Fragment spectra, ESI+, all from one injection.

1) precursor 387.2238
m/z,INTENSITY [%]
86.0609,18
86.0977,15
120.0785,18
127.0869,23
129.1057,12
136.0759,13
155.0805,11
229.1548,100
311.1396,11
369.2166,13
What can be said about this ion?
Tentative composition C17H31N4O6+. Estimated probability 0.58. Eluted at 1.9 min.
Peak assignments: 86.0609: C4H8NO+; 127.0869: C6H11N2O+; 136.0759: C8H10NO+; 155.0805: C7H11N2O2+; 229.1548: C11H21N2O3+

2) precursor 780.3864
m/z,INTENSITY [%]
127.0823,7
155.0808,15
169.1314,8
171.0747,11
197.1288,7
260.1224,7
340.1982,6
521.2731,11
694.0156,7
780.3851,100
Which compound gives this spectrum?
Ion C34H54N9O12+, likely [M+H]+ of C34H53N9O12; structure open. This scan alone may not settle the call. Estimated probability 0.78. Eluted at 1.9 min.
Peak assignments: 155.0808: C7H11N2O2+; 197.1288: C10H17N2O2+; 780.3851: C34H54N9O12+ precursor

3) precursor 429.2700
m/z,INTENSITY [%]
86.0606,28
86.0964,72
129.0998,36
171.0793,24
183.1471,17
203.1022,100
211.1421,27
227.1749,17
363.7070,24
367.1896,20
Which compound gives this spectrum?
Tentative composition C20H37N4O6+. Estimated probability 0.59. Eluted at 1.9 min.
Peak assignments: 86.0606: C4H8NO+; 86.0964: C5H12N+; 171.0793: C12H11O+; 183.1471: C10H19N2O+; 203.1022: C8H15N2O4+; 211.1421: C11H19N2O2+; 227.1749: C12H23N2O2+

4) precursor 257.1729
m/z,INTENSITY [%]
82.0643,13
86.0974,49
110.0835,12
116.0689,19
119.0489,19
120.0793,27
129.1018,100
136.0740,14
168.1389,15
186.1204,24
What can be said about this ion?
Small ions: 82.0643 C5H8N+. Eluted at 1.9 min.

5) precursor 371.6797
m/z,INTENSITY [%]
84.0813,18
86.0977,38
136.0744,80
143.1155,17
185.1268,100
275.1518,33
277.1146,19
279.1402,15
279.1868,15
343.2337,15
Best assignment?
Small ions: 84.0813 C5H10N+. Possible markers: 84.0813 (lysine or pipecolate immonium). Eluted at 1.9 min.

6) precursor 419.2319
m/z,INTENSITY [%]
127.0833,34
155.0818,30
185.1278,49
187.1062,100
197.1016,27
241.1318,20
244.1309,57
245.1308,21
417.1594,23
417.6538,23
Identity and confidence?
Unassigned. Eluted at 1.9 min.

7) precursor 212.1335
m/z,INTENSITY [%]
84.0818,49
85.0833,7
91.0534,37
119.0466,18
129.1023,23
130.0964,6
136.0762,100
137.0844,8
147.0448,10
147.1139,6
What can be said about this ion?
Unassigned. Eluted at 1.9 min.

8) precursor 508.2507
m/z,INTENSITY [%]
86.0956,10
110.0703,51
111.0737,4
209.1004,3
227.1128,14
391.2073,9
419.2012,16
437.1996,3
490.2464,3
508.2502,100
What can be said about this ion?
Ion C22H34N7O7+, likely [M+H]+ of C22H33N7O7; structure open. Likely class: Polypeptides. Estimated probability 0.86. Eluted at 1.9 min.
Peak assignments: 86.0956: C5H12N+; 110.0703: C5H8N3+; 209.1004: C8H17O6+; 391.2073: C18H27N6O4+; 419.2012: C19H27N6O5+; 437.1996: C20H29N4O7+; 508.2502: C22H34N7O7+ precursor
Ranked candidates for C22H33N7O7 [M+H]+: 0.12 CC(C)CC(NC(=O)CNC(=O)C1CCC(=O)N1)C(=O)NC(Cc1cnc[nH]1)C(=O)NC(C)C(=O)O (in silico); 0.07 CCC(C)C(NC(=O)CNC(=O)C1CCC(=O)N1)C(=O)NC(Cc1cnc[nH]1)C(=O)NC(C)C(=O)O (in silico); 0.81 not listed

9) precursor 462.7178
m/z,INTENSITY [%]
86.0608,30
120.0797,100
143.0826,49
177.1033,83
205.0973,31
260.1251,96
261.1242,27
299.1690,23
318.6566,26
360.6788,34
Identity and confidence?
Small ions: 86.0608 C4H8NO+. Eluted at 1.9 min.

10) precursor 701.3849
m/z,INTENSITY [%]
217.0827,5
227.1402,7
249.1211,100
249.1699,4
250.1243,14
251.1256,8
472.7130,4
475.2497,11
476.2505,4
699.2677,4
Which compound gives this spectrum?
Candidate ion formulas, none certain: C44H50FN4O3+, score 0.57; C41H51F2N4O4+, score 0.40. Top candidate: [M+H]+ of C44H49FN4O3. Eluted at 2.0 min.

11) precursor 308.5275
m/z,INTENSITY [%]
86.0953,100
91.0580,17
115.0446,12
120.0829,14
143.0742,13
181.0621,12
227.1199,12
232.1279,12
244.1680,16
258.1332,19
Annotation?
Small ions: 86.0953 C5H12N+. Possible markers: 86.0953 (leucine or isoleucine immonium). Eluted at 2.0 min.

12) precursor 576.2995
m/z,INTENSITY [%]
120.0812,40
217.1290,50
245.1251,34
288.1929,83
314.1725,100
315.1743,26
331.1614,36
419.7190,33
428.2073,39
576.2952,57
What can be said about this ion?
Tentative composition C28H42N5O8+. This scan alone may not settle the call. Estimated probability 0.69. Eluted at 2.0 min.
Peak assignments: 217.1290: C8H17N4O3+; 576.2952: C28H42N5O8+ precursor

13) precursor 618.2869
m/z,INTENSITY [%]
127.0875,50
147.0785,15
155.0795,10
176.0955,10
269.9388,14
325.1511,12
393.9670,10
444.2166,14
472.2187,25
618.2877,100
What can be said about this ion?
Composition C28H40N7O9+; not identified further. This scan alone may not settle the call. Eluted at 2.0 min.

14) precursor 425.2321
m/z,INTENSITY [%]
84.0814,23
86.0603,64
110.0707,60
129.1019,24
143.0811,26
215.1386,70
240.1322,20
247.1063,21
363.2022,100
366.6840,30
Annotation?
Small ions: 86.0603 C4H8NO+, 84.0814 C5H10N+. Possible markers: 84.0814 (lysine or pipecolate immonium). Eluted at 2.0 min.

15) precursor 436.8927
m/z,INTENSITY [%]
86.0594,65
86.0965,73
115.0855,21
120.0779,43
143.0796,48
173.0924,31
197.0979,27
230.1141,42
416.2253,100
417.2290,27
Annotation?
Small ions: 115.0855 C5H11N2O+, 86.0965 C5H12N+, 86.0594 C4H8NO+. Possible markers: 86.0965 (leucine or isoleucine immonium). Eluted at 2.0 min.

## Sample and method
Instrument: maXis
Sample: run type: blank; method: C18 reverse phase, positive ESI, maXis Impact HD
Project: HMP cultures full set
